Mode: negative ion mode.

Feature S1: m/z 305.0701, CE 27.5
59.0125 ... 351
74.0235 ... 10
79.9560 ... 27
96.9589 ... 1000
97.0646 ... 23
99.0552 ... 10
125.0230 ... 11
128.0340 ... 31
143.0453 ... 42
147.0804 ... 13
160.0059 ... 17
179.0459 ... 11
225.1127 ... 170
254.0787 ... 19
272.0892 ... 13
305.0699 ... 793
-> Tentative composition C12H17O7S-. This spectrum alone may not be enough to confirm it.

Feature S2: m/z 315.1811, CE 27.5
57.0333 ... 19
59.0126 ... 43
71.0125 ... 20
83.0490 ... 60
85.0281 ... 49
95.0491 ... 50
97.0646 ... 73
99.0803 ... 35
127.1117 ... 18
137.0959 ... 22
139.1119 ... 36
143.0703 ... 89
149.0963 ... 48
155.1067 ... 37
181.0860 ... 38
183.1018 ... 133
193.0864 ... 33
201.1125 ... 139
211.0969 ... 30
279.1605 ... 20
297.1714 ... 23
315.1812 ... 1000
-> Neutral losses: H2O to 297.1714, 2 H2O to 279.1605. Formula: undetermined. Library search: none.

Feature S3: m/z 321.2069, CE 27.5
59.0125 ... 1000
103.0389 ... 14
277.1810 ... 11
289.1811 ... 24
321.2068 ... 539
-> C19H29O4-; most likely C19H30O4 as [M-H]-. No structure assigned.

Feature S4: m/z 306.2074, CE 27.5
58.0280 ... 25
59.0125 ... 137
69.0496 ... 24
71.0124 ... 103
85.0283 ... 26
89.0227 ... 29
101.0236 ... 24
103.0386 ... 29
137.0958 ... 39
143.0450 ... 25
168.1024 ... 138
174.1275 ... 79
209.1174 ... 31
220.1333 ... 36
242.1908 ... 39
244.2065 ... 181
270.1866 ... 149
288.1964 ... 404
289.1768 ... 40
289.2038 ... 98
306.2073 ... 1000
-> Neutral losses: H2O to 288.1964, 2 H2O to 270.1866. Formula: undetermined. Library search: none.

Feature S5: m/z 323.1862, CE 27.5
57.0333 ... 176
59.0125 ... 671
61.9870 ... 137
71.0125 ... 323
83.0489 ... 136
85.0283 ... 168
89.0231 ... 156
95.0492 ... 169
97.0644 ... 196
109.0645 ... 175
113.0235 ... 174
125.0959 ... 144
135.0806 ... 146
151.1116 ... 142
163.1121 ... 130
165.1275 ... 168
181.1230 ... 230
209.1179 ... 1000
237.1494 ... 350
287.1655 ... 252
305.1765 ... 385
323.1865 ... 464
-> Ion formula C18H27O5-; adduct and structure open.

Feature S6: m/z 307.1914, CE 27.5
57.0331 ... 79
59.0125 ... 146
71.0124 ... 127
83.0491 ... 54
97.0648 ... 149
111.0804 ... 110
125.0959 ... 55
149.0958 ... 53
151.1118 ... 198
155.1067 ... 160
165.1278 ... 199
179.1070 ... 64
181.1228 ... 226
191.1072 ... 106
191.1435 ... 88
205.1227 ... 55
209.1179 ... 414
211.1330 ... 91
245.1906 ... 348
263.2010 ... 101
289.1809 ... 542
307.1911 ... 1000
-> Neutral losses: H2O to 289.1809, CO2 to 263.2010. Formula: undetermined. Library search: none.

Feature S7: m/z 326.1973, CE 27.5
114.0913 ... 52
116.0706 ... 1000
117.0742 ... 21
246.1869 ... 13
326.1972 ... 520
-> C17H28NO5-; most likely C17H29NO5 as [M-H]-. No structure assigned.

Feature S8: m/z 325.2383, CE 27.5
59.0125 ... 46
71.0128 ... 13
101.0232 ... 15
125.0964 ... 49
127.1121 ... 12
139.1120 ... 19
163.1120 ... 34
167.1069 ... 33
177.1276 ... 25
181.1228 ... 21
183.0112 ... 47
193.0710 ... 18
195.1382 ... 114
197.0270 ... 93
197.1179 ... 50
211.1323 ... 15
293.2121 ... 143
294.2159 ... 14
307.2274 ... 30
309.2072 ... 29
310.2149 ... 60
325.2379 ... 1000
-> Neutral losses: H2O to 307.2274, CH4O to 293.2121. Formula: undetermined. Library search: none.

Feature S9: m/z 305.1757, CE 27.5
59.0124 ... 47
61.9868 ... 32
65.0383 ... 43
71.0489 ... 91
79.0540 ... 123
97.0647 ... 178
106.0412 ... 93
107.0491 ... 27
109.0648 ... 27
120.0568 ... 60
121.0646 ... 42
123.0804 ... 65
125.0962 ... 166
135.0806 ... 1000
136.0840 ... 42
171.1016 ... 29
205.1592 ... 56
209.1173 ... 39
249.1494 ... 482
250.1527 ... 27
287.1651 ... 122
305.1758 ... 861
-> Neutral losses: H2O to 287.1651. Low-mass fragments fit 120.0568 C6H6N3-, 106.0412 C5H4N3-. Formula: undetermined. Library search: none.

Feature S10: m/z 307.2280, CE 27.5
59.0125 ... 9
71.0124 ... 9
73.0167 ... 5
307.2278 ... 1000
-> Tentative composition C19H31O3-.

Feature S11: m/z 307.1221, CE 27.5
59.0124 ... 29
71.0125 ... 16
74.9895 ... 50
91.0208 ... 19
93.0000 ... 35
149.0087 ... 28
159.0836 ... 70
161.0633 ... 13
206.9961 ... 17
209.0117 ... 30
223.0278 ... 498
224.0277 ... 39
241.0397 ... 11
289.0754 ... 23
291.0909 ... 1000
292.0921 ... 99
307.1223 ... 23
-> Tentative formulas, best first: C13H23O6S- (41% of fragment height); C16H20ClN2O2- (41% of fragment height). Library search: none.

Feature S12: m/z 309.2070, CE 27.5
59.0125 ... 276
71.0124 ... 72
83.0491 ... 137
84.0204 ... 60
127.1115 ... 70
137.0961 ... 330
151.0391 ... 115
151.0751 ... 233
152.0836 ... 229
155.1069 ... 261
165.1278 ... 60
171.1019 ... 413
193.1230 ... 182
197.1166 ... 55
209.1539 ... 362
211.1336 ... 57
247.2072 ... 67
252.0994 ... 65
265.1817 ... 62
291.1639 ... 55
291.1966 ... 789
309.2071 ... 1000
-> Tentative composition C18H29O4-. This spectrum alone may not be enough to confirm it.

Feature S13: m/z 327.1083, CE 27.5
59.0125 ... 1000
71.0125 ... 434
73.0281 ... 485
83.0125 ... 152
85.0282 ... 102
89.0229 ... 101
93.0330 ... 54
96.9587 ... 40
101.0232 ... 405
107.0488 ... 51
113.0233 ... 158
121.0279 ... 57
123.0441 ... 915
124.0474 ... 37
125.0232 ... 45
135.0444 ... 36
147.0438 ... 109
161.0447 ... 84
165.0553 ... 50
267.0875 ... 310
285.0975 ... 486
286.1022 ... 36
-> Ion formula C15H19O8-; adduct and structure open.

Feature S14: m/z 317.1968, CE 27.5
57.0331 ... 9
59.0124 ... 13
69.0333 ... 10
83.0491 ... 15
85.0281 ... 10
85.0645 ... 29
95.0489 ... 14
97.0648 ... 56
99.0804 ... 43
115.0754 ... 39
127.1116 ... 20
137.0964 ... 8
139.1118 ... 42
143.0707 ... 23 = C7H11O3- (loss of C9H18O3)
155.1065 ... 35
181.0860 ... 12
183.1020 ... 203 = C10H15O3- (loss of C6H14O3)
184.1052 ... 8
201.1126 ... 174 = C10H17O4- (loss of C6H12O2)
281.1758 ... 13 = C16H25O4- (loss of 2 H2O)
287.0663 ... 8
317.1968 ... 1000 = C16H29O6- precursor
-> C16H29O6-; most likely C16H30O6 as [M-H]-. No structure assigned. Likely class: Fatty Acyls. Confidence 0.86.

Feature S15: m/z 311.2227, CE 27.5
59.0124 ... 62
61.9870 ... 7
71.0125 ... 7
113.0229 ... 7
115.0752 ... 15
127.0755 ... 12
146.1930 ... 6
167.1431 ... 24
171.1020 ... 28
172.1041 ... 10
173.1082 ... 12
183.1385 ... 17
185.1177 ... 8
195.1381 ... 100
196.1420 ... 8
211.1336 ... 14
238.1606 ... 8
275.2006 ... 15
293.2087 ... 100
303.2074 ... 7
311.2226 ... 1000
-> Tentative composition C18H31O4-. This spectrum alone may not be enough to confirm it.

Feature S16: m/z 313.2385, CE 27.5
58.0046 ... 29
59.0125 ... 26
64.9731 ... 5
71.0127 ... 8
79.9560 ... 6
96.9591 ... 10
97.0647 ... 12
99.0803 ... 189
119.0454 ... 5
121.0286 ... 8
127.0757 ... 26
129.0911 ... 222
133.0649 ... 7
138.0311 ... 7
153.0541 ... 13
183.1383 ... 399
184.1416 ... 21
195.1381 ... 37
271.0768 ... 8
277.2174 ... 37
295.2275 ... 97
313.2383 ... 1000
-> Tentative composition C18H33O4-. This spectrum alone may not be enough to confirm it.

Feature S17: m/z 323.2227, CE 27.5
57.0333 ... 46
59.0125 ... 328
70.0067 ... 70
71.0124 ... 133
71.0490 ... 115
85.0281 ... 85
89.0233 ... 90
101.0230 ... 58
113.0233 ... 138
121.1011 ... 155
125.0961 ... 129
137.0962 ... 157
149.0961 ... 55
161.0446 ... 75
171.1020 ... 237 = C9H15O3- (loss of C10H16O)
185.1174 ... 203
273.1859 ... 67 = C18H25O2- (loss of CH6O2)
291.1966 ... 1000 = C18H27O3- (loss of CH4O)
292.2001 ... 61
305.1773 ... 45
305.2118 ... 395 = C19H29O3- (loss of H2O)
323.2222 ... 574 = C19H31O4- precursor
-> Tentative composition C19H31O4-. This spectrum alone may not be enough to confirm it. Confidence 0.70.

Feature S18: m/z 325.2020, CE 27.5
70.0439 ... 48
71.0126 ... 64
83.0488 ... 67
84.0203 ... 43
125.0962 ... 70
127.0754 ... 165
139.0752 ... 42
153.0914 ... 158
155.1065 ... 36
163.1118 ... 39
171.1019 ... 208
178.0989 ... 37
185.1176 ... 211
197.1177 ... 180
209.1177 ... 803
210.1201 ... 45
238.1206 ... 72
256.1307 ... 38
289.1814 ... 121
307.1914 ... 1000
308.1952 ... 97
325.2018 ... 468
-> Neutral losses: H2O to 307.1914, 2 H2O to 289.1814. Formula: undetermined. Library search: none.

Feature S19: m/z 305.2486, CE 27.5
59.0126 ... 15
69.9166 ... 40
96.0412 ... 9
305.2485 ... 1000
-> C20H33O2-; most likely C20H34O2 as [M-H]-. No structure assigned.

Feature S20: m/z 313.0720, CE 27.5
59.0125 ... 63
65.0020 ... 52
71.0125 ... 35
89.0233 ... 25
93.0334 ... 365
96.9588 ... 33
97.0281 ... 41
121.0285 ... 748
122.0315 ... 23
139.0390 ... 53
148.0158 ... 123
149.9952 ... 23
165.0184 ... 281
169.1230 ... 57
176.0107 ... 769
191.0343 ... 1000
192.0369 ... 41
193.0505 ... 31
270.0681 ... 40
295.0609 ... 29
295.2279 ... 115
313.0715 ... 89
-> Ion formula C17H13O6-; adduct and structure open.

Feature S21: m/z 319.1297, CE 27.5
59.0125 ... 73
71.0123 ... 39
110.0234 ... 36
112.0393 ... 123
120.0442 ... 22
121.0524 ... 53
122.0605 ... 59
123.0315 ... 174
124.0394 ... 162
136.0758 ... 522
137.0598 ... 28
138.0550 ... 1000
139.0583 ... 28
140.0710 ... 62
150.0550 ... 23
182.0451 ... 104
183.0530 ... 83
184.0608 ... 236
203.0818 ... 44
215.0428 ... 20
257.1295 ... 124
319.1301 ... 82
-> Tentative composition C16H19N2O5-. This spectrum alone may not be enough to confirm it.

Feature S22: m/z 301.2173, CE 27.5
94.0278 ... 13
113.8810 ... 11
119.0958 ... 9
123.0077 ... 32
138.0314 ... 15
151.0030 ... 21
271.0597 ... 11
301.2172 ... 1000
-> Tentative composition C20H29O2-.

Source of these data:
Study organism: Portulaca oleracea
Acquired on: Q Exactive
Title: Reference metabolome of Portulaca oleracea, several tissues, redundant spectra removed
